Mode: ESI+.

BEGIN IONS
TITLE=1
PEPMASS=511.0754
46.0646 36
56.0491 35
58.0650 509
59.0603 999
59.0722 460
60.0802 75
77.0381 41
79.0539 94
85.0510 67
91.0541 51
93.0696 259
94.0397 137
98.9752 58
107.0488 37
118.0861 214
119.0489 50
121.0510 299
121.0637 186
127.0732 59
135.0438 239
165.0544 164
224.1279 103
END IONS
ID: By mass alone: 118.0861 C5H12NO2+, 94.0397 C4H4N3+, 93.0696 C7H9+, 91.0541 C7H7+, 79.0539 C6H7+, 59.0603 C2H7N2+, 58.0650 C3H8N+. RT = 233 s

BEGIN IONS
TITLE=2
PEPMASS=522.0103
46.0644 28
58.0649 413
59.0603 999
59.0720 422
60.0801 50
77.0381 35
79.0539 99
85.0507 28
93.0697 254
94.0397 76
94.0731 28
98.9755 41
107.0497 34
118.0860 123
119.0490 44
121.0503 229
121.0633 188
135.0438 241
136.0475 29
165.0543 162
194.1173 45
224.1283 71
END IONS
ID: By mass alone: 118.0860 C5H12NO2+, 94.0397 C4H4N3+, 93.0697 C7H9+, 79.0539 C6H7+, 59.0603 C2H7N2+, 58.0649 C3H8N+. RT = 237 s

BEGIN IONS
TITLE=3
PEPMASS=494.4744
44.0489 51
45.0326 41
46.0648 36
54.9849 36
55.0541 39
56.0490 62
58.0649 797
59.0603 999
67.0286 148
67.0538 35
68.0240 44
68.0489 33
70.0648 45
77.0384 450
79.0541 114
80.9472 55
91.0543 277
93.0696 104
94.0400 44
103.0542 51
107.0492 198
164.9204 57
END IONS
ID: By mass alone: 107.0492 C7H7O+, 103.0542 C8H7+, 93.0696 C7H9+, 91.0543 C7H7+, 79.0541 C6H7+, 77.0384 C6H5+, 59.0603 C2H7N2+, 58.0649 C3H8N+. RT = 233 s

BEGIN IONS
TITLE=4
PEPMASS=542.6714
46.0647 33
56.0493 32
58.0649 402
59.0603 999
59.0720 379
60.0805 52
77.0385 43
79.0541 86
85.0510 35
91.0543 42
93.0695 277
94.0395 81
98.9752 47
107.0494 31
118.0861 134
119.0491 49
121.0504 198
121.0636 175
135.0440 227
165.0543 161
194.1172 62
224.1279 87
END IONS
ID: By mass alone: 118.0861 C5H12NO2+, 79.0541 C6H7+, 60.0805 C3H10N+, 59.0603 C2H7N2+, 58.0649 C3H8N+. RT = 236 s

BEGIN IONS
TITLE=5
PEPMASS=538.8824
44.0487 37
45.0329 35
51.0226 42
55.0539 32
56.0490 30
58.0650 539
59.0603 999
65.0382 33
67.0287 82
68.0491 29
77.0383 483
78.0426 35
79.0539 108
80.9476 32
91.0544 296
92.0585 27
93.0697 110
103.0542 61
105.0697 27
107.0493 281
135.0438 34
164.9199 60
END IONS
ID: By mass alone: 107.0493 C7H7O+, 103.0542 C8H7+, 93.0697 C7H9+, 91.0544 C7H7+, 79.0539 C6H7+, 77.0383 C6H5+, 67.0287 C3H3N2+, 59.0603 C2H7N2+, 58.0650 C3H8N+. RT = 243 s

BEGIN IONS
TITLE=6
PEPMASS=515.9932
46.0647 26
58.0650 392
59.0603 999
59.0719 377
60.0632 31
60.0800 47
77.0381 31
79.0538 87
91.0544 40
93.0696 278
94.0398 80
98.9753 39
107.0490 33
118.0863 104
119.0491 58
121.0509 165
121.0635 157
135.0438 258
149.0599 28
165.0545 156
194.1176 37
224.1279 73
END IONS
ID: By mass alone: 118.0863 C5H12NO2+, 94.0398 C4H4N3+, 93.0696 C7H9+, 79.0538 C6H7+, 59.0603 C2H7N2+, 58.0650 C3H8N+. RT = 239 s

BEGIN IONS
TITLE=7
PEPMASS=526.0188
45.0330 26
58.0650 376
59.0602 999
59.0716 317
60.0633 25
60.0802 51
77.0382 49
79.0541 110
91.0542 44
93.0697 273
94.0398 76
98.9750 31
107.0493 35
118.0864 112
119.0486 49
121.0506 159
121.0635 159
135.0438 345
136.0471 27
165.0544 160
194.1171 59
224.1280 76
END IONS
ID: By mass alone: 118.0864 C5H12NO2+, 94.0398 C4H4N3+, 93.0697 C7H9+, 79.0541 C6H7+, 59.0602 C2H7N2+, 58.0650 C3H8N+. RT = 242 s

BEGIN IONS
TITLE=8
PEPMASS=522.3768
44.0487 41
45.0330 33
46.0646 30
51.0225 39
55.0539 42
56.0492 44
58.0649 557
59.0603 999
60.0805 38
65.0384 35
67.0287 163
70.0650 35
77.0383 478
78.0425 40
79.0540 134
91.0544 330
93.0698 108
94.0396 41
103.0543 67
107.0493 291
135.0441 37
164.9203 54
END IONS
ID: By mass alone: 107.0493 C7H7O+, 103.0543 C8H7+, 93.0698 C7H9+, 91.0544 C7H7+, 79.0540 C6H7+, 77.0383 C6H5+, 67.0287 C3H3N2+, 59.0603 C2H7N2+, 58.0649 C3H8N+. RT = 240 s

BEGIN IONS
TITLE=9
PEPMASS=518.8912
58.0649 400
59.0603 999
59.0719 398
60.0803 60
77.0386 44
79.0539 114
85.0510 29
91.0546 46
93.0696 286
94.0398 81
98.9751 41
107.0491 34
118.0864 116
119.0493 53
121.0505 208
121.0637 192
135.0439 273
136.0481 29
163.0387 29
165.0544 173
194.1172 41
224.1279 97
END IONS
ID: By mass alone: 118.0864 C5H12NO2+, 94.0398 C4H4N3+, 93.0696 C7H9+, 79.0539 C6H7+, 59.0603 C2H7N2+, 58.0649 C3H8N+. RT = 238 s

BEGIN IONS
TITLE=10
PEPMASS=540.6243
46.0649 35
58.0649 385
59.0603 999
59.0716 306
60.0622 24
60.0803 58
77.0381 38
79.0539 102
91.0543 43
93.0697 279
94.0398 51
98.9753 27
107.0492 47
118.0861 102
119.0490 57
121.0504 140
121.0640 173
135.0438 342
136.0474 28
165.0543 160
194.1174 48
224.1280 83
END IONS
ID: By mass alone: 119.0490 C8H7O+, 118.0861 C5H12NO2+, 94.0398 C4H4N3+, 93.0697 C7H9+, 79.0539 C6H7+, 59.0603 C2H7N2+, 58.0649 C3H8N+. RT = 245 s

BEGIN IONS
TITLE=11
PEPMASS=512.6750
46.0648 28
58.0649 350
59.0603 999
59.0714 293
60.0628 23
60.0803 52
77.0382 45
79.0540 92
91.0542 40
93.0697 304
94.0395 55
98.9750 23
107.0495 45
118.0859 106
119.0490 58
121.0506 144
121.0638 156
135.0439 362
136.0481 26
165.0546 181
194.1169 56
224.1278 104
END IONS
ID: By mass alone: 118.0859 C5H12NO2+, 93.0697 C7H9+, 79.0540 C6H7+, 59.0603 C2H7N2+, 58.0649 C3H8N+. RT = 247 s

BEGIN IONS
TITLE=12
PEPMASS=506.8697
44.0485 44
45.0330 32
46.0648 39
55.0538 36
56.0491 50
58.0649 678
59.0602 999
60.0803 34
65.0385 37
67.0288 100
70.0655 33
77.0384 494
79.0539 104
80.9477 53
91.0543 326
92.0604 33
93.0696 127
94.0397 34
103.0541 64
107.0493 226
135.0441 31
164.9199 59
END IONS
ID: By mass alone: 107.0493 C7H7O+, 103.0541 C8H7+, 93.0696 C7H9+, 91.0543 C7H7+, 79.0539 C6H7+, 77.0384 C6H5+, 67.0288 C3H3N2+, 59.0602 C2H7N2+, 58.0649 C3H8N+. RT = 237 s

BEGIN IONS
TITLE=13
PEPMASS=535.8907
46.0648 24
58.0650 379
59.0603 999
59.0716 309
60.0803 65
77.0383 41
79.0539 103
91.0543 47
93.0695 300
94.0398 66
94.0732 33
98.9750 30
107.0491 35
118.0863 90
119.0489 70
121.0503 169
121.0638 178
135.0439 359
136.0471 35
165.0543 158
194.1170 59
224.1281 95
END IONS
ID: By mass alone: 119.0489 C8H7O+, 118.0863 C5H12NO2+, 94.0398 C4H4N3+, 93.0695 C7H9+, 79.0539 C6H7+, 59.0603 C2H7N2+, 58.0650 C3H8N+. RT = 246 s

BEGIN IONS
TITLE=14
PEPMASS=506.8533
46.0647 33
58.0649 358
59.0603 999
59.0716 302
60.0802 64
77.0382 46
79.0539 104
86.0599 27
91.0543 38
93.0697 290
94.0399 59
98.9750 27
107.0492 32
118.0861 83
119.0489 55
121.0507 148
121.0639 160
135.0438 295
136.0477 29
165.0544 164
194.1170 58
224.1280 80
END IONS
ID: By mass alone: 119.0489 C8H7O+, 118.0861 C5H12NO2+, 94.0399 C4H4N3+, 93.0697 C7H9+, 79.0539 C6H7+, 59.0603 C2H7N2+, 58.0649 C3H8N+. RT = 243 s

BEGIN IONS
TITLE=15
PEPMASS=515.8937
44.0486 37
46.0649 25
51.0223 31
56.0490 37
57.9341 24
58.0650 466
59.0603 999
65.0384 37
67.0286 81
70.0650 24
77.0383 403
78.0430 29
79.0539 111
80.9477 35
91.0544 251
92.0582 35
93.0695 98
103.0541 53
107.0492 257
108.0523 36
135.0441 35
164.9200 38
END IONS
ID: By mass alone: 107.0492 C7H7O+, 103.0541 C8H7+, 93.0695 C7H9+, 91.0544 C7H7+, 79.0539 C6H7+, 77.0383 C6H5+, 59.0603 C2H7N2+, 58.0650 C3H8N+. RT = 242 s

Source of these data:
Source given for the study: Water
Material: drinking water passive sampler extract
Method: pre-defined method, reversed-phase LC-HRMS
